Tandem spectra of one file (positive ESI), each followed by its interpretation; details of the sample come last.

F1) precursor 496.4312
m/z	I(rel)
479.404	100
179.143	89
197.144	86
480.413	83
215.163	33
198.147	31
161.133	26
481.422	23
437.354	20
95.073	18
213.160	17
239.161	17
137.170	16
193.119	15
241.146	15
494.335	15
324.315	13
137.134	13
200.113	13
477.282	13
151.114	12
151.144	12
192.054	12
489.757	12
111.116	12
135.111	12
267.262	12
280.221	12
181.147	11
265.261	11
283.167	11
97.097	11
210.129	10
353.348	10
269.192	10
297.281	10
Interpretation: Ion formula probably C30H58NO4+. Another ion of the same compound would help confirm this. Observed at 9.0 min.

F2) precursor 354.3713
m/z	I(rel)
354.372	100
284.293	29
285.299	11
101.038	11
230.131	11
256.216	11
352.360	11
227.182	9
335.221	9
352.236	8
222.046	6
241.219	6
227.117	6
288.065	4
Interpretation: Ion formula probably C23H48NO+. Observed at 8.7 min.

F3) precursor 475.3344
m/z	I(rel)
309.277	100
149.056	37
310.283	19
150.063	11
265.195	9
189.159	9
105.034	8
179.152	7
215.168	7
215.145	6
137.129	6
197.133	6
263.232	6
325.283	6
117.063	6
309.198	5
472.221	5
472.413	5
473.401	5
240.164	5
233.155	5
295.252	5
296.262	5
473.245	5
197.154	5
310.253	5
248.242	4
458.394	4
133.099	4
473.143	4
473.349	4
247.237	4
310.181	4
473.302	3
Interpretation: Ion formula probably C29H47O5+. This scan alone may not settle the call. Estimated probability 0.55. Observed at 8.7 min.
Candidates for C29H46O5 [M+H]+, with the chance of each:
  38% 2-[2-[(Z)-octadec-9-enoyl]oxyethoxy]ethyl benzoate, CCCCCCCCC=CCCCCCCCC(=O)OCCOCCOC(=O)c1ccccc1
  62% none of these
Assigned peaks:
  m/z 105.034 C7H5O+
  m/z 197.133 C15H17+
  m/z 197.154 C12H21O2+
  m/z 215.145 C15H19O+
  m/z 233.155 C15H21O2+
  m/z 309.277 C20H37O2+

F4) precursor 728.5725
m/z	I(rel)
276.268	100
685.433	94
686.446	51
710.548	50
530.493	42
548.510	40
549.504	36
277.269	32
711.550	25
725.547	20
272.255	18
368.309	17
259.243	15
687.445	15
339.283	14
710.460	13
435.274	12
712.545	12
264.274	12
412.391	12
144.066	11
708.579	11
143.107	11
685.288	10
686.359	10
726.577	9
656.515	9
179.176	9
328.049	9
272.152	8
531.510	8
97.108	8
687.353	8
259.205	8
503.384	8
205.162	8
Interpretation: Ion formula probably C41H78NO9+. This scan alone may not settle the call. Estimated probability 0.71. Observed at 8.7 min.
Assigned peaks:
  m/z 143.107 C8H15O2+
  m/z 144.066 C6H10NO3+
  m/z 259.205 C18H27O+
  m/z 259.243 C19H31+
  m/z 272.152 C13H22NO5+
  m/z 272.255 C16H34NO2+
  m/z 276.268 C19H34N+
  m/z 530.493 C35H64NO2+
  m/z 531.510 C36H67O2+
  m/z 548.510 C35H66NO3+
  m/z 549.504 C39H65O+
  m/z 656.515 C37H70NO8+
  m/z 710.548 C41H76NO8+

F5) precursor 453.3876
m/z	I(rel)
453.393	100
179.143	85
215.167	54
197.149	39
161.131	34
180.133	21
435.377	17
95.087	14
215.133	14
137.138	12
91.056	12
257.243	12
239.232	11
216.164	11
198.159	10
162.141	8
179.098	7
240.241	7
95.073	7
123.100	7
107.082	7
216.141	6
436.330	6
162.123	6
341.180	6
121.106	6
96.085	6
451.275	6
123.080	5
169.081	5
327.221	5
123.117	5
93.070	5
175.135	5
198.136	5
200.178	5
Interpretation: Ion formula probably C28H53O4+. This scan alone may not settle the call. Observed at 9.0 min.

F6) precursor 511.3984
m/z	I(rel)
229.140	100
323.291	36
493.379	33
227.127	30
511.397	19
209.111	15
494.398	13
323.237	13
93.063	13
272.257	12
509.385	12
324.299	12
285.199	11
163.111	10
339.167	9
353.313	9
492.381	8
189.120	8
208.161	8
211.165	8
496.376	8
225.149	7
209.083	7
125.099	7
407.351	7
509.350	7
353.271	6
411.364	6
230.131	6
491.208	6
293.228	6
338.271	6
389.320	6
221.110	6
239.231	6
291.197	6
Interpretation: Composition C30H55O6+; not identified further. This scan alone may not settle the call. Much of the strong signal is not assigned to this ion. Observed at 8.5 min.

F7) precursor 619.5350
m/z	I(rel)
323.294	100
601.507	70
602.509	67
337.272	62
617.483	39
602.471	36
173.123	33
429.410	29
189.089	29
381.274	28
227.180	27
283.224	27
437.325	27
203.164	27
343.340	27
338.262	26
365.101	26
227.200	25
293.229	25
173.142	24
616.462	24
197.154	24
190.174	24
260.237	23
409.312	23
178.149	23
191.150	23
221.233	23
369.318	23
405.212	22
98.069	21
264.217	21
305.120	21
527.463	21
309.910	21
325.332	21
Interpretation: Losses from the precursor: NH3 to 602.509. Candidate ion formulas, none certain: C38H71N2O4+, score 0.16. Observed at 9.5 min.

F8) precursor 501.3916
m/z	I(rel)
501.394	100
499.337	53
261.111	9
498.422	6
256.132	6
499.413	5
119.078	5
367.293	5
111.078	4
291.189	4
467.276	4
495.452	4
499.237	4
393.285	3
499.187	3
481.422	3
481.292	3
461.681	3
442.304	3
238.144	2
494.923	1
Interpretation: Ion formula probably C30H54NaO4+. Another ion of the same compound would help confirm this. Observed at 9.1 min.

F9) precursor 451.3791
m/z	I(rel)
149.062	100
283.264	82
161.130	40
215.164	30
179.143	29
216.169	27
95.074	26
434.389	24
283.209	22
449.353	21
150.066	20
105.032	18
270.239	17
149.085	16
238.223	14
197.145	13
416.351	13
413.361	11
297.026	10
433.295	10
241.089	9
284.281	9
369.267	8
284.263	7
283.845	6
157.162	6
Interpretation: Ion formula probably C28H51O4+. This scan alone may not settle the call. Much of the strong signal is not assigned to this ion. Observed at 8.7 min.

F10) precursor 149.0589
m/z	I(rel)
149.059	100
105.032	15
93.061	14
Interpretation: Ion formula probably C9H9O2+. May be an in-source fragment. Estimated probability 0.89. Observed at 8.8 min.
Assigned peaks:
  m/z 105.032 C7H5O+
  m/z 149.059 precursor

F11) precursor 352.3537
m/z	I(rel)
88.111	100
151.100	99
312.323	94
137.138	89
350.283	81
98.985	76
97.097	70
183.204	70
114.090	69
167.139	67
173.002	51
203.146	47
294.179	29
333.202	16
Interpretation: Low-mass fragments fit 88.111 C5H14N+. Candidate ion formulas, none certain: C23H46NO+, score 0.20. Observed at 8.3 min.

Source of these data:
Source given for the study: environmental samples
MS platform: maXis
Setting: temperate forest facility
Method: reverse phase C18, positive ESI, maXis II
Material: soil swab near human cadaver
Treatment: cadaver decomposition
Data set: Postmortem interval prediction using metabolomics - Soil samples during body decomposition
